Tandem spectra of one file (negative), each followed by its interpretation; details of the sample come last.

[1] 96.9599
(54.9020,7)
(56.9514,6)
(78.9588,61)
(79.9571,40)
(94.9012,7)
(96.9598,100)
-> Reads as inorganic or metal-containing ion. A better scan would help confirm this. tR 4.8 min. Energy setting: 35.

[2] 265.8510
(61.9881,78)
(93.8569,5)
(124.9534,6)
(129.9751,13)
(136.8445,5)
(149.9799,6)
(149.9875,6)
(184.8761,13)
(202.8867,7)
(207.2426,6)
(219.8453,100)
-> Reads as inorganic or metal-containing ion. tR 4.8 min. Energy setting: 35.

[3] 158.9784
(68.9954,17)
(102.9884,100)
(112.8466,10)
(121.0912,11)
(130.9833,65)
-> Reads as magnesium adduct ion (MgC3H3O6-). A better scan would help confirm this. tR 4.8 min. Energy setting: 35.

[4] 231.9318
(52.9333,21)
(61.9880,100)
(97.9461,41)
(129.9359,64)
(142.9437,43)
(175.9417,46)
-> Reads as inorganic or metal-containing ion. tR 4.8 min. Energy setting: 35.

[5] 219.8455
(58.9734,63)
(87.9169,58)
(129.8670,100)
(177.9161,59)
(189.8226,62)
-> Reads as inorganic or metal-containing ion. tR 4.8 min. Energy setting: 35.

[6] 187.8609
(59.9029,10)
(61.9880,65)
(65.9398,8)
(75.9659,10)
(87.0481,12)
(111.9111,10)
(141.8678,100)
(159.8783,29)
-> Reads as inorganic or metal-containing ion. A better scan would help confirm this. tR 4.8 min. Energy setting: 35.

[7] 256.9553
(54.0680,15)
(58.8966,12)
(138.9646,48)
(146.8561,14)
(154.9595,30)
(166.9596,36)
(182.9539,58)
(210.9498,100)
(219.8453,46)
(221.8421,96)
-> Reads as inorganic or metal-containing ion. tR 4.8 min. Energy setting: 35.

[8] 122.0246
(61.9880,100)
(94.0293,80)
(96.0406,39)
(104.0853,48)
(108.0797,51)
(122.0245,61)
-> Composition C6H4NO2-; not identified further. A better scan would help confirm this. Some main peaks are unassigned, so the spectrum may be mixed. tR 4.8 min. Energy setting: 35.

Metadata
Organism: Vibrio cholerae
MS platform: Thermo Fusion Orbitrap
Method: rp neg
Strain: N16961 background
Material: bacterial cells
This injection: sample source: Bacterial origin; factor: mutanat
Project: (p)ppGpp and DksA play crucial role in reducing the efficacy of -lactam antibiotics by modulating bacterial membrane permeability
